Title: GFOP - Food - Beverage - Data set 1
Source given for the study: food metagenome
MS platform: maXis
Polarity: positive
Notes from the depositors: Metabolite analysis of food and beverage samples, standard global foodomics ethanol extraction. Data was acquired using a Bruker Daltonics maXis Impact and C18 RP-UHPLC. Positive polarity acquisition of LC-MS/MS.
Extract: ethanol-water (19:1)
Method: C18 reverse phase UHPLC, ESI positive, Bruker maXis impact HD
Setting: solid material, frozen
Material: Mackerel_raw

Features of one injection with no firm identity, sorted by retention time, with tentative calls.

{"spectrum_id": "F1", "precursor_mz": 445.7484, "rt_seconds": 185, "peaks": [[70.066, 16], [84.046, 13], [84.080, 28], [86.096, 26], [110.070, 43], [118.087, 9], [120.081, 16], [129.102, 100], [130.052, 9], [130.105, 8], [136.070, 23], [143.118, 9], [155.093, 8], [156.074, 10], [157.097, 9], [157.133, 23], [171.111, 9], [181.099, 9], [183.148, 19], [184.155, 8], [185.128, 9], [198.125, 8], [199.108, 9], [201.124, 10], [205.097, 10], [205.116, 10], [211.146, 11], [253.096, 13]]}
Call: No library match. Formula: undetermined. Small ions: 118.087 C5H12NO2+, 86.096 C5H12N+, 84.080 C5H10N+, 70.066 C4H8N+. Commonly read as 86.096 (leucine or isoleucine immonium), 84.080 (lysine or pipecolate immonium), 70.066 (proline immonium), though other structures fit.

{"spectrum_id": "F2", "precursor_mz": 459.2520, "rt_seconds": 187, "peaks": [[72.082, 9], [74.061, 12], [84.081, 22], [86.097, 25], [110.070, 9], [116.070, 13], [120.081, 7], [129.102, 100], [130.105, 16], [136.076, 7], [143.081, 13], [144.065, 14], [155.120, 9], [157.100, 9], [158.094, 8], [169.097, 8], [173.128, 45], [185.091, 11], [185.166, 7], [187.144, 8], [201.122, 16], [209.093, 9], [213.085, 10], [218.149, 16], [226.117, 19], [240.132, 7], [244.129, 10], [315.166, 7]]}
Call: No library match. Formula: undetermined. Small ions: 116.070 C5H10NO2+, 86.097 C5H12N+, 84.081 C5H10N+, 74.061 C3H8NO+, 72.082 C4H10N+. Commonly read as 86.097 (leucine or isoleucine immonium), 84.081 (lysine or pipecolate immonium), though other structures fit.

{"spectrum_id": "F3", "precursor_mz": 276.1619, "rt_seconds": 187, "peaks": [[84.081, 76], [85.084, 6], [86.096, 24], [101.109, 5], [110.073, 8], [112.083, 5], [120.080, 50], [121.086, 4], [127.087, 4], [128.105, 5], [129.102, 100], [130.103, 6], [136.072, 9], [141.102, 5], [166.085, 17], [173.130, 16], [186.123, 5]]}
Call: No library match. Formula: undetermined. Small ions: 86.096 C5H12N+, 84.081 C5H10N+. Commonly read as 86.096 (leucine or isoleucine immonium), 84.081 (lysine or pipecolate immonium), though other structures fit.

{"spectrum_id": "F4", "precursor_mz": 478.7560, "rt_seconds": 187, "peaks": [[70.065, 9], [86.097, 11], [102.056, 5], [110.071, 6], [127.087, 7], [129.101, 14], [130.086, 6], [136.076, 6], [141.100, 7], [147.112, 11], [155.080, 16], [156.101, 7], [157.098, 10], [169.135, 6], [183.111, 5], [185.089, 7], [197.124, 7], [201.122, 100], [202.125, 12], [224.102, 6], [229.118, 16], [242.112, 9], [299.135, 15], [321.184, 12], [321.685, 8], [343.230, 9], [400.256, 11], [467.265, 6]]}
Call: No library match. Formula: undetermined. Small ions: 102.056 C4H8NO2+, 86.097 C5H12N+, 70.065 C4H8N+.

{"spectrum_id": "F5", "precursor_mz": 297.1263, "rt_seconds": 188, "peaks": [[61.013, 11], [84.082, 6, "C5H10N+"], [91.055, 8, "C7H7+"], [104.053, 52, "C4H10NS+"], [110.070, 5], [120.080, 100, "C8H10N+"], [121.083, 8], [130.063, 4, "C9H8N+"], [131.048, 6, "C9H7O+"], [158.094, 5, "C11H12N+"], [166.085, 22, "C9H12NO2+"], [175.086, 10, "C10H11N2O+"], [186.091, 5], [203.117, 8, "C12H15N2O+"], [206.101, 4, "C12H16NS+"], [232.095, 8, "C13H14NO3+"], [249.122, 8, "C13H17N2O3+"]]}
Call: [M+H]+ of C14H20N2O3S; probably H-Met-Phe-OH, CSCCC(N)C(=O)NC(Cc1ccccc1)C(=O)O or a near isomer. Likely class: Carboxylic acids and derivatives. Confidence 0.82.
Possible structures for C14H20N2O3S [M+H]+ (probability): H-Met-Phe-OH, CSCCC(N)C(=O)NC(Cc1ccccc1)C(=O)O: 47% | not listed: 53%

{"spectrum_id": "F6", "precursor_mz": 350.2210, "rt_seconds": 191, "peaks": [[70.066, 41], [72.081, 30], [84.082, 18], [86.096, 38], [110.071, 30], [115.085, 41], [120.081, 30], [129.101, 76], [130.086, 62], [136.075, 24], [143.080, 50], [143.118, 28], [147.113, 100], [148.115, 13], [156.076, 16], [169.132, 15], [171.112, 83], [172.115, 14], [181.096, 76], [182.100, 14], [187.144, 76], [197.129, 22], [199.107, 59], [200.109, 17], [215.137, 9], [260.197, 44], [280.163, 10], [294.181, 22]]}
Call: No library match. Formula: undetermined. Small ions: 115.085 C5H11N2O+, 86.096 C5H12N+, 84.082 C5H10N+, 72.081 C4H10N+, 70.066 C4H8N+. Commonly read as 86.096 (leucine or isoleucine immonium), 84.082 (lysine or pipecolate immonium), 70.066 (proline immonium), though other structures fit.

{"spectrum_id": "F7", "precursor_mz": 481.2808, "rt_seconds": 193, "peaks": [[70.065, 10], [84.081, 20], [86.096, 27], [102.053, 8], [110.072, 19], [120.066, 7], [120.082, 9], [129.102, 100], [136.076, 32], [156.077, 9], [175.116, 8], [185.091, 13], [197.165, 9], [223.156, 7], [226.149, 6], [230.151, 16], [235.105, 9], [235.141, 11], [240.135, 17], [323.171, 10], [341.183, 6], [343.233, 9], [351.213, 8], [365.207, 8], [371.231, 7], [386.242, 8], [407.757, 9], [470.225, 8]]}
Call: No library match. Formula: undetermined. Small ions: 102.053 C4H8NO2+, 86.096 C5H12N+, 84.081 C5H10N+, 70.065 C4H8N+. Commonly read as 84.081 (lysine or pipecolate immonium), though other structures fit.

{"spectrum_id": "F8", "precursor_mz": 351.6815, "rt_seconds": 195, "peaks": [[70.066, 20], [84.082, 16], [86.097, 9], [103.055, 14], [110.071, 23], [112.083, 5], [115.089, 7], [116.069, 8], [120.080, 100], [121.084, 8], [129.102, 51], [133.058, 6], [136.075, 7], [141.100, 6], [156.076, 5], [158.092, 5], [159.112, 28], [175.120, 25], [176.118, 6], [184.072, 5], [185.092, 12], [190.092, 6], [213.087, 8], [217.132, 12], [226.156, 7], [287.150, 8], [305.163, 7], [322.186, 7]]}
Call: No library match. Formula: undetermined. Small ions: 116.069 C5H10NO2+, 86.097 C5H12N+, 84.082 C5H10N+, 70.066 C4H8N+. Commonly read as 84.082 (lysine or pipecolate immonium), 70.066 (proline immonium), though other structures fit.
